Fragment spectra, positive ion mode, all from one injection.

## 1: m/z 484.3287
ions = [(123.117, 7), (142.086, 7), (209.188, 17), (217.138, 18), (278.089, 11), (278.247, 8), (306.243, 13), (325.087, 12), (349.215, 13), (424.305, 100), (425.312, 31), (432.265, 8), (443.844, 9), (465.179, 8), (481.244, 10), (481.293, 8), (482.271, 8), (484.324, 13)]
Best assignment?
Ion formula probably C26H46NO7+. This ion alone may not settle the call. Eluted at 488 s.

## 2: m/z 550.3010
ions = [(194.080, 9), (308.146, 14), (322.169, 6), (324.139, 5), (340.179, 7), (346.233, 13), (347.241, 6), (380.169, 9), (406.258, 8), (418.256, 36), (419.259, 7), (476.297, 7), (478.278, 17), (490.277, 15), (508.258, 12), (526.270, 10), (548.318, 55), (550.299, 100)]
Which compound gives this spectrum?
Assigned ions: 347.241 C18H35O6+, 346.233 C19H33NNaO3+, 340.179 C17H26NO6+. C27H45NNaO9+; most likely C27H45NO9 as [M+Na]+. No structure assigned. Eluted at 420 s.

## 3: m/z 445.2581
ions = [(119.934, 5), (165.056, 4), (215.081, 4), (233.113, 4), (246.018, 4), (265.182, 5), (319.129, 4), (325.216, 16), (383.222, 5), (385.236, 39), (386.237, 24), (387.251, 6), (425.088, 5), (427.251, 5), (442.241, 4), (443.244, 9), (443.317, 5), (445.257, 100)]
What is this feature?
Fragments: 265.182 C16H25O3+, 233.113 C12H18NaO3+, 165.056 C9H9O3+. Ion formula probably C24H38NaO6+. Eluted at 248 s.

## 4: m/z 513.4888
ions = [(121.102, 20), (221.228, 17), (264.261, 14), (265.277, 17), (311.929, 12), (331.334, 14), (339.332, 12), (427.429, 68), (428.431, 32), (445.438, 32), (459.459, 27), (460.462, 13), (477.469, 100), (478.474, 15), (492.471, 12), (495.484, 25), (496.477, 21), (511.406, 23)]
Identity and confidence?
Fragments: 477.469 C32H61O2+, 445.438 C31H57O+, 427.429 C31H55+. Ion formula probably C32H65O4+. Eluted at 711 s.

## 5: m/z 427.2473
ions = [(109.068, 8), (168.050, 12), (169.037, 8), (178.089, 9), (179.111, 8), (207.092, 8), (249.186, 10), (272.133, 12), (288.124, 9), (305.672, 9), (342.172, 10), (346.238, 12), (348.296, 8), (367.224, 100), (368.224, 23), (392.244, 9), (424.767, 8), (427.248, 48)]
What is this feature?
C24H36NaO5+; most likely C24H36O5 as [M+Na]+. No structure assigned. This scan alone may not settle the call. Eluted at 386 s.

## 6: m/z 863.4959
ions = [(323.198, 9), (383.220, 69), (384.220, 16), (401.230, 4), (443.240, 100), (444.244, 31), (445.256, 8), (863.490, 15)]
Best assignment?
Ion formula probably C48H72NaO12+. Eluted at 293 s.

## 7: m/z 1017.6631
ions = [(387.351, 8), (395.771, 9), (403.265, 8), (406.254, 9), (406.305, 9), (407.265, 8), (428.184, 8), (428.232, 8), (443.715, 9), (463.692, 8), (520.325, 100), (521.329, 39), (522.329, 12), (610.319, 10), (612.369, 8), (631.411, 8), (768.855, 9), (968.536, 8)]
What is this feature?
Ion formula probably C54H94N2NaO14+. This ion alone may not settle the call. Some main peaks are unassigned, so the spectrum may be mixed. Eluted at 458 s.

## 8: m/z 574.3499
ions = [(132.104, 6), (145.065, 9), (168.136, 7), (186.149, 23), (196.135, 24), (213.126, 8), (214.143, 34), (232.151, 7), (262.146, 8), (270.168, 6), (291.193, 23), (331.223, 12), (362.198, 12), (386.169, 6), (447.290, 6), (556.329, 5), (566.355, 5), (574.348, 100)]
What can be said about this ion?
Assigned ions: 362.198 C20H28NO5+, 214.143 C11H20NO3+, 186.149 C10H20NO2+. Ion formula probably C31H48N3O7+. Eluted at 370 s.
Chance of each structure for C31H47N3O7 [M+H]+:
  Dolastatin D, CCC(C)C1NC(=O)C(Cc2ccccc2)OC(=O)C(C(C)C)N(C)C(=O)C(C(C)C)OC(=O)C(C)C(C)NC1=O 0.38
  something else 0.62

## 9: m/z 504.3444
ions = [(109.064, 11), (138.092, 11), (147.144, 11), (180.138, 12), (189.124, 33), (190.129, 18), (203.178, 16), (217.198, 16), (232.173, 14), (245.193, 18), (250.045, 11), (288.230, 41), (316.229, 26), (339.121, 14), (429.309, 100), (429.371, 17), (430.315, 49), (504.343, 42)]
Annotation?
Fragment formulas: 429.309 C26H41N2O3+, 316.229 C20H30NO2+, 245.193 C17H25O+, 203.178 C15H23+, 189.124 C8H17N2O3+, 180.138 C11H18NO+. Ion formula probably C28H46N3O5+. Eluted at 331 s.
Chance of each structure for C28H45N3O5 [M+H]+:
  Antillatoxin, C=C1CC(O)=NC(C)C(=O)N(C)C(C(C)C)C(O)=NCC(=O)OC(C(C)=CC(C)=CC(C)(C)C)C1C 0.38
  C=C1CC(=O)NC(C)C(=O)N(C)C(CCC)C(=O)NCC(=O)OC(C(C)=CC(C)=CC(C)(C)C)C1C 0.05
  something else 0.57

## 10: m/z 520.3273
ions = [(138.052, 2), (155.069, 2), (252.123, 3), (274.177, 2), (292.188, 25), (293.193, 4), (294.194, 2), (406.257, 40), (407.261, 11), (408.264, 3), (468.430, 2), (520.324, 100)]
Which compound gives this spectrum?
C27H47NNaO7+; most likely C27H47NO7 as [M+Na]+. No structure assigned. Class: Peptidomimetics. Eluted at 454 s.
Chance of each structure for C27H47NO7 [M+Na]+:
  Tumonoic acid i, CCCCC(C)CC(C)C(=O)N1CCCC1C(=O)OC(C(=O)OC(C(=O)O)C(C)CC)C(C)CC 0.45
  something else 0.55

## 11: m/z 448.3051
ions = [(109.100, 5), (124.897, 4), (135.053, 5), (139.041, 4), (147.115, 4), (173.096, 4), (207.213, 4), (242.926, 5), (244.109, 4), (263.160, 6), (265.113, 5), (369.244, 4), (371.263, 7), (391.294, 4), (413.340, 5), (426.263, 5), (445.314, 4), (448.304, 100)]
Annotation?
Main product ions: 369.244 C24H33O3+, 173.096 C12H13O+, 147.115 C11H15+, 109.100 C8H13+. Ion formula probably C26H42NO5+. Eluted at 505 s.

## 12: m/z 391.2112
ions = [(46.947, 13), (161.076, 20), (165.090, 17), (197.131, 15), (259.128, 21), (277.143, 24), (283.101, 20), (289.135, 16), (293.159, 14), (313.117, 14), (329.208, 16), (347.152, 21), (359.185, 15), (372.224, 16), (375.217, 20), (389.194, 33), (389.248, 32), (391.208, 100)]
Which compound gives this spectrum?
Ion formula probably C22H31O6+. This scan alone may not settle the call. Eluted at 179 s.

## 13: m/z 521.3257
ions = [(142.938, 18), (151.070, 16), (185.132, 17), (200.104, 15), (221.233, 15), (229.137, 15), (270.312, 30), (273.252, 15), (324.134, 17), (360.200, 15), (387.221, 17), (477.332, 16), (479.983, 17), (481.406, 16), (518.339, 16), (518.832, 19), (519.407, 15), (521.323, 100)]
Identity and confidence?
Ion formula probably C31H46NaO5+. This ion alone may not settle the call. Some main peaks are unassigned, so the spectrum may be mixed. Eluted at 565 s.

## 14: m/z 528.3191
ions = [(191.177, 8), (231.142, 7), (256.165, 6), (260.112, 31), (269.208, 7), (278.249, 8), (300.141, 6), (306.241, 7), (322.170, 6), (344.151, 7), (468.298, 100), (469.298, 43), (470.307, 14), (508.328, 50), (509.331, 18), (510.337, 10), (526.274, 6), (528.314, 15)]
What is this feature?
C27H46NO9+; most likely C27H45NO9 as [M+H]+. No structure assigned. This ion alone may not settle the call. Eluted at 420 s.

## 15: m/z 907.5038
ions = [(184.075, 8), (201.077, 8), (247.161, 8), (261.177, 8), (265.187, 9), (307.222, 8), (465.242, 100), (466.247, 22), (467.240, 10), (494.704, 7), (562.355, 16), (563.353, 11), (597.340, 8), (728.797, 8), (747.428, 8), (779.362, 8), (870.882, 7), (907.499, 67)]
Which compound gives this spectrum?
Assigned ions: 307.222 C17H32NaO3+, 201.077 C9H13O5+. Ion formula probably C46H76NaO16+. Eluted at 395 s.
Chance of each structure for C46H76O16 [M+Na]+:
  Cocosolide, CCC1CC1C1CC2CC(OC3OCC(OC)C(OC)C3O)C(C)(C)C(CC(=O)OC(C3CC3CC)CC3CC(OC4OCC(OC)C(OC)C4O)C(C)(C)C(CC(=O)O1)O3)O2 0.20
  something else 0.80

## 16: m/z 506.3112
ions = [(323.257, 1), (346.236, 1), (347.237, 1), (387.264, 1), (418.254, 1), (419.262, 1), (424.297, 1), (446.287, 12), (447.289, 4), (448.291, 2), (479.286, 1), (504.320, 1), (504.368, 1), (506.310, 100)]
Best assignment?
C26H45NNaO7+; most likely C26H45NO7 as [M+Na]+. No structure assigned. This scan alone may not settle the call. Eluted at 487 s.
Chance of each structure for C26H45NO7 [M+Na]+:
  CCCCCCCCC=CCCCCC(OC(C)=O)C(OC(C)=O)C(COC(C)=O)NC(C)=O 0.34
  COCCCC(=O)CCCCCCCCCC1C2OC(C)(C)OC2C(COC(C)=O)N1C(C)=O 0.03
  something else 0.63

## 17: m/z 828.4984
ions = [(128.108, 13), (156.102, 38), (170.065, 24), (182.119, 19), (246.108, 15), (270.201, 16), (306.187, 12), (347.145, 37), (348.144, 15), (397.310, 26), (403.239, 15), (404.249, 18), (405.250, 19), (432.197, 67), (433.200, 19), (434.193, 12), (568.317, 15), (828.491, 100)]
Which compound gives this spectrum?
Ion formula probably C44H70N5O8S+. Class: Peptidomimetics. Eluted at 291 s.
Chance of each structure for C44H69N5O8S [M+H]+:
  Apratoxin S9, CCC(C)C1C(=O)N2CCCC2C(=O)OC(C(C)(C)C)CC(C)CC(O)C(C)C2=NC(CCC(=O)NC(Cc3ccc(OC)cc3)C(=O)N(C)C(C)C(=O)N1C)CS2 0.44
  something else 0.56

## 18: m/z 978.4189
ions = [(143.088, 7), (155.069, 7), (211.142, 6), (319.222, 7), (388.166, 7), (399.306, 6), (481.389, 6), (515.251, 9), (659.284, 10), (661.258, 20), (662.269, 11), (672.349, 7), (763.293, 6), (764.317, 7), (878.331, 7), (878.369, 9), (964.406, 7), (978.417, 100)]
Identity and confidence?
Tentatively Hoiamide B, CCCC(C)C(O)C(C)C1OC(=O)C(C(C)O)NC(=O)C(C(C)CC)OC(=O)C(C)C(O)C(C(C)CC)NC(=O)C2(C)CSC(=N2)C2(C)CSC(=N2)c2csc(n2)CC(OC)C1C or a related isomer (C45H73N5O10S3, [M+K]+). This ion alone may not settle the call. Eluted at 513 s.

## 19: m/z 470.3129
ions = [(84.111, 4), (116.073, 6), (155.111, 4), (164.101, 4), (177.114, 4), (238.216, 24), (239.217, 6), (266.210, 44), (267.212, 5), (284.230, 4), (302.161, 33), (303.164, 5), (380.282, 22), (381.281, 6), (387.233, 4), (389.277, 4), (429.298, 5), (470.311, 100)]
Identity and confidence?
Fragment formulas: 380.282 C22H38NO4+, 302.161 C14H24NO6+, 266.210 C16H28NO2+, 238.216 C15H28NO+. Tentatively Tumanoic acid G, CCCCCCCCC(C)C(=O)N1CCCC1C(=O)OC(C(=O)OC(C)C(=O)O)C(C)CC or a related isomer (C25H43NO7, [M+H]+). Class: Peptidomimetics. Eluted at 414 s.
Chance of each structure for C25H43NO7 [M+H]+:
  Tumanoic acid G, CCCCCCCCC(C)C(=O)N1CCCC1C(=O)OC(C(=O)OC(C)C(=O)O)C(C)CC 0.31
  something else 0.69

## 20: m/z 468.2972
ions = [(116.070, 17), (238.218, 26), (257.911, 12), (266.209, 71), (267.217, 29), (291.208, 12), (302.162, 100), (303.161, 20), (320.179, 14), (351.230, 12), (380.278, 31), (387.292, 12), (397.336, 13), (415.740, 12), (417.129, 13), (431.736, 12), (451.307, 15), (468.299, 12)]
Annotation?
Main product ions: 380.278 C22H38NO4+, 302.162 C14H24NO6+, 266.209 C16H28NO2+. Ion formula probably C25H42NO7+. Eluted at 427 s.

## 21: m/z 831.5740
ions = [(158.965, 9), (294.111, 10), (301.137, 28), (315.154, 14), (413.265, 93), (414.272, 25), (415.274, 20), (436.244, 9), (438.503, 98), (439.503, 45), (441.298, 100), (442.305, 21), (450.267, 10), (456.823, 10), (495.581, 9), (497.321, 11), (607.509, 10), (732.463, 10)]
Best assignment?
Ion formula probably C50H80NaO8+. This scan alone may not settle the call. Eluted at 635 s.

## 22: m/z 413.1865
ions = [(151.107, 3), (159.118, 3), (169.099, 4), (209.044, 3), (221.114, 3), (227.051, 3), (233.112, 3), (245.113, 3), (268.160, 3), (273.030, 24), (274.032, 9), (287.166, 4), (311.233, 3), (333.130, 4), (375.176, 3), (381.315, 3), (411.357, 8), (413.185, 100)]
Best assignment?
Fragment formulas: 375.176 C21H28O4P+, 273.030 C12H11NaO4P+. [M+Na]+ of C22H31O4P; best candidate, uncertain: Isodecyl diphenyl phosphate, CC(C)CCCCCCCOP(=O)(Oc1ccccc1)Oc1ccccc1. Eluted at 508 s.

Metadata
Organism: Cyanobacteria
MS platform: maXis
Preparation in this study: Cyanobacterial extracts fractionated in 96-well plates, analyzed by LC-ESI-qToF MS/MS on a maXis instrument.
Method: LC-ESI-qToF MS/MS, maXis
Study: Cyanobacteria
